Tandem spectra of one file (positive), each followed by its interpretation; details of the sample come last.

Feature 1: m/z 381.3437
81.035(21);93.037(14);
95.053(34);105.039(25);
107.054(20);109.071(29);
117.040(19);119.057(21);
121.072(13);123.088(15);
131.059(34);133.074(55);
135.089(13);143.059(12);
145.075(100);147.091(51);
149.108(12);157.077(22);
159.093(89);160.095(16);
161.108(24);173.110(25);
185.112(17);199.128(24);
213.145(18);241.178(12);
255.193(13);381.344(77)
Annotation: By mass alone: 161.108 C10H13N2+, 149.108 C9H13N2+. Observed at 503 s.

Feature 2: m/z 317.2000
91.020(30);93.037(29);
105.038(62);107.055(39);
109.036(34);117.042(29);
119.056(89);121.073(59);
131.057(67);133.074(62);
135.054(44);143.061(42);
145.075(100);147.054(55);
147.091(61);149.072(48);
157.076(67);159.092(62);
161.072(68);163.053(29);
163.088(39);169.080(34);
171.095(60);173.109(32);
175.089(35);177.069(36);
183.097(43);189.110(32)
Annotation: Unknown. Observed at 506 s.

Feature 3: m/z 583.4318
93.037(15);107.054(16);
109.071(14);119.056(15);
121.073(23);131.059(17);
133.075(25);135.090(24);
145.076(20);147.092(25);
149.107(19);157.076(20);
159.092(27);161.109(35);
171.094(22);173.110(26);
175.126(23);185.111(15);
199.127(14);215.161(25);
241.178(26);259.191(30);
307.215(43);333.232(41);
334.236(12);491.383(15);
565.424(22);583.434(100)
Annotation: By mass alone: 149.107 C9H13N2+. Observed at 510 s.

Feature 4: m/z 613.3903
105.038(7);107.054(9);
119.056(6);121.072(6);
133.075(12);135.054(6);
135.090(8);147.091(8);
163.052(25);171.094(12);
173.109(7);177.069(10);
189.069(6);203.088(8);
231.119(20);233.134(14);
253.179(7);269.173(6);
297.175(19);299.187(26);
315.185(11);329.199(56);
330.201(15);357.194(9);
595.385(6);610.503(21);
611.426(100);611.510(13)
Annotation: Unknown. Observed at 514 s.

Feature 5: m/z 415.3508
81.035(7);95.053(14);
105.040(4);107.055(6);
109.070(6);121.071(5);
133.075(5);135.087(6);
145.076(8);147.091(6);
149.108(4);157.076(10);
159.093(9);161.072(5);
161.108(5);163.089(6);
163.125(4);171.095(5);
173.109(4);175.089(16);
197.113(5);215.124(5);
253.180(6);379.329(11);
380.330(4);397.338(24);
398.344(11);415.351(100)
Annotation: Losses from the precursor: 2 H2O to 379.329. Observed at 518 s.

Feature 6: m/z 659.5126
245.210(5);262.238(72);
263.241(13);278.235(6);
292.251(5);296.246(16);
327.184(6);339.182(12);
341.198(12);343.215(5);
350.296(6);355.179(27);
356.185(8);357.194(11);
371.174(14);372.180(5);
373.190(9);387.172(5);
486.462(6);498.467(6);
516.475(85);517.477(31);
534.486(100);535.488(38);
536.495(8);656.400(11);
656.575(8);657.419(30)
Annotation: Ranked ion formulas (unconfirmed): C36H72N2O6P+ (76% of fragment height). The first would be C36H71N2O6P as [M+H]+. Under C36H72N2O6P+: assigned ions: 534.486 C34H64NO3+, 498.467 C34H60NO+, 357.194 C17H30N2O4P+, 355.179 C17H28N2O4P+, 343.215 C17H32N2O3P+, 341.198 C17H30N2O3P+, 339.182 C17H28N2O3P+, 327.184 C16H28N2O3P+, 262.238 C14H32NO3+, 245.210 C14H29O3+. Observed at 520 s.

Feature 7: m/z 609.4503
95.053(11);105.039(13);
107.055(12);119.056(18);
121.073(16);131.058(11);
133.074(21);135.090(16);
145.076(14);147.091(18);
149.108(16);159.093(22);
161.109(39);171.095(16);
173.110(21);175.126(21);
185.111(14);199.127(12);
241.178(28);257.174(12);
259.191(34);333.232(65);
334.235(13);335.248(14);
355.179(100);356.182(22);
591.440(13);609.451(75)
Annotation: By mass alone: 149.108 C9H13N2+. Observed at 521 s.

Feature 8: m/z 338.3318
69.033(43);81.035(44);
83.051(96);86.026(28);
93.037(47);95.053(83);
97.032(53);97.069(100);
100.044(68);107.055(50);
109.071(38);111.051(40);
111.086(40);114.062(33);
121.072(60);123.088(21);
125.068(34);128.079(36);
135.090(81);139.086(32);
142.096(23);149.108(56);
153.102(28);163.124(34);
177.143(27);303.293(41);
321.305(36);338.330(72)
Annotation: Losses from the precursor: NH3 to 321.305. Observed at 524 s.

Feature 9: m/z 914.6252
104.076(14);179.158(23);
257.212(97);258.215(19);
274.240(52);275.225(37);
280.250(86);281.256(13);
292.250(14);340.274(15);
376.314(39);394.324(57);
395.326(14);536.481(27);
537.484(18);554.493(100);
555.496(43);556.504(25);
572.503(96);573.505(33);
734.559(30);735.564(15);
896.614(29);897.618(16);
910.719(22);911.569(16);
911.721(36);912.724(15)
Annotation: Losses from the precursor: H2O to 896.614, C6H12O6 to 734.559. Observed at 525 s.

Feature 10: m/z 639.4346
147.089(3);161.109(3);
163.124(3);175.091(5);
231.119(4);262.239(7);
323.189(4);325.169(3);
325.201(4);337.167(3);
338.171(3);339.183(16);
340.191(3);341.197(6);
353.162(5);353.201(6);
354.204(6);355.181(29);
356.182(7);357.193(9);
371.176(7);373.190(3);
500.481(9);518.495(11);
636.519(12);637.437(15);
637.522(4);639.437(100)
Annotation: No annotation. Observed at 529 s.

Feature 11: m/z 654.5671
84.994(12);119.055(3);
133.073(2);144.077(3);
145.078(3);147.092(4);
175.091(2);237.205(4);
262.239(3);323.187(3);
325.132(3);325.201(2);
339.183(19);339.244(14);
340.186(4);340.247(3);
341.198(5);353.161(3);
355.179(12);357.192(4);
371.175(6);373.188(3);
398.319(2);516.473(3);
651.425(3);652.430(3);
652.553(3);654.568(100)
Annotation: By mass alone: 144.077 C5H10N3O2+. Observed at 532 s.

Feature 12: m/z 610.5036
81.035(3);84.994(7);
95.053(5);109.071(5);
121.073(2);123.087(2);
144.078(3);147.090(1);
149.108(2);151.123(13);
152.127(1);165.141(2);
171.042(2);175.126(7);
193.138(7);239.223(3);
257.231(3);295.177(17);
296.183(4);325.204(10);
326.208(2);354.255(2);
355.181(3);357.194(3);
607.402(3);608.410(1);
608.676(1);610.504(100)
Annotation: By mass alone: 151.123 C9H15N2+, 149.108 C9H13N2+. Observed at 533 s.

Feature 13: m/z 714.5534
184.052(100) <C12H8O2+•>;250.238(5);
262.238(62) <C14H32NO3+>;263.241(14);
280.250(8);516.474(13);
517.478(5);518.488(4);
534.486(8) <C34H64NO3+>
Annotation: Likely the lipid HexCer 34:2;O3 (C40H75NO9, [M+H]+). Observed at 542 s.

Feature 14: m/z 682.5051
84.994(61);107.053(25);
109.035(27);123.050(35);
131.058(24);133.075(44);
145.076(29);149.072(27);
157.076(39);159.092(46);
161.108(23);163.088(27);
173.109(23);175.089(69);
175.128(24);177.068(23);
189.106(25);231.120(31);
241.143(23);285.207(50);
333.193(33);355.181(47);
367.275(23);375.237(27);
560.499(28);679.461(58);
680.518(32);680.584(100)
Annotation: Unassigned. Observed at 545 s.

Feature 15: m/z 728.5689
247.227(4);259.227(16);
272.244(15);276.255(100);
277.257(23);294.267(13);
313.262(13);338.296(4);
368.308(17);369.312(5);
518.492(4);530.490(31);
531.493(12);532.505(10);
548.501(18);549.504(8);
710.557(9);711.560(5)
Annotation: Ion formula probably C41H78NO9+. This scan alone may not settle the call. Observed at 554 s.

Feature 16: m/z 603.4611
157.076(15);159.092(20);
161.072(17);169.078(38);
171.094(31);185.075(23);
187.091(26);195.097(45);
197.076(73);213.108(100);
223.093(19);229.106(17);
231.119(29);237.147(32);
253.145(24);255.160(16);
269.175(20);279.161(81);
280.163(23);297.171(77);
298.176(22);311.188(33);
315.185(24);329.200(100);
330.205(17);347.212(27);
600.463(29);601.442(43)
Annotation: Unassigned. Observed at 555 s.

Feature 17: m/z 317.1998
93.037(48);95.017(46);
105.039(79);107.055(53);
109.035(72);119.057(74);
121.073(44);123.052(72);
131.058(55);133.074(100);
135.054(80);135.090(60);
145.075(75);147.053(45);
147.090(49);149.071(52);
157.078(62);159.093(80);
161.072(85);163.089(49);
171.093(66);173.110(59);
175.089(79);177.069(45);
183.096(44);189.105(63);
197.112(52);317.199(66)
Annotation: No annotation. Observed at 556 s.

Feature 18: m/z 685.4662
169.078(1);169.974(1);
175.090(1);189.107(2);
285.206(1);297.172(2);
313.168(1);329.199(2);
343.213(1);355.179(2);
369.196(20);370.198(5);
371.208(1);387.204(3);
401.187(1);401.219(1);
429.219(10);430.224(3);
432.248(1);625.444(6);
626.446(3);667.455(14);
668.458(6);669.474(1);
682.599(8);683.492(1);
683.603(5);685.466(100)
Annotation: Losses from the precursor: H2O to 667.455, C2H4O2 to 625.444. Observed at 558 s.

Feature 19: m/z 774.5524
184.052(10) <C12H8O2+•>;185.055(1);
346.263(2);494.304(1);
612.493(1);613.498(1);
771.507(1);772.512(1);
772.567(1);772.623(1);
774.552(100) <C43H77NNaO9+ (precursor)>
Annotation: Likely the lipid HexCer 37:4;O3 (C43H77NO9, [M+Na]+). This scan alone may not settle the call. Observed at 560 s.

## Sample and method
Organism or sample type: Sarcophyton trocheliophorum
Mass spectrometer: maXis
Study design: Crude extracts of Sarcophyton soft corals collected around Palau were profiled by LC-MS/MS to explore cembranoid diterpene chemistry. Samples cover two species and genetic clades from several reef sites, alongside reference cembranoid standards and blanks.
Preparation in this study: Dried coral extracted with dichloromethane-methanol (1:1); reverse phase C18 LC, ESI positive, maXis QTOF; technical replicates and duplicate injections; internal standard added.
Latitude and longitude as deposited: 7.54 N, 134.47 E
Method: C18 reverse phase, ESI positive, maXis
Extract: dichloromethane-methanol (1:1)
Setting: West Channel
Material: soft coral crude extract
Data set: Sarcophyton coral samples from Palau
Keywords: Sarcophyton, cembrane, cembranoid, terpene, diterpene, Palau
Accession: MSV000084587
